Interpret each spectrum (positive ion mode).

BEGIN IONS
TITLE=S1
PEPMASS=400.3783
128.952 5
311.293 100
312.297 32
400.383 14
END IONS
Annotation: Best ion formula, uncertain: C24H50NO3+. A better scan would help confirm this. It comes off at 8.5 min.
Candidates for C24H50NO3 [M]+, with the chance of each: 2-hydroxyethyl-dimethyl-(2-octadecanoyloxyethyl)azanium, CCCCCCCCCCCCCCCCCC(=O)OCC[N+](C)(C)CCO (33%); not listed (67%)

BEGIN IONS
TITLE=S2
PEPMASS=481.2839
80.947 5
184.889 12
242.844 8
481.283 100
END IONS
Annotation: Composition C28H43NaO3P+; not identified further. Another ion of the same compound would help confirm this. It comes off at 9.7 min.

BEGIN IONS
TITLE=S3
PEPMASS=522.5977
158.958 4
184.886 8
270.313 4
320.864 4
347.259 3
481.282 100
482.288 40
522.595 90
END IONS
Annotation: Best ion formula, uncertain: C36H76N+. A better scan would help confirm this. Much of the strong signal is not assigned to this ion. It comes off at 9.7 min.

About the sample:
Source given for the study: food metagenome
Acquired on: maXis
Run details: extract: methanol; material: ready-to-use supplementary food; method: C18 RP-UHPLC maXis positive
Data set: Peanut powders and RUSF
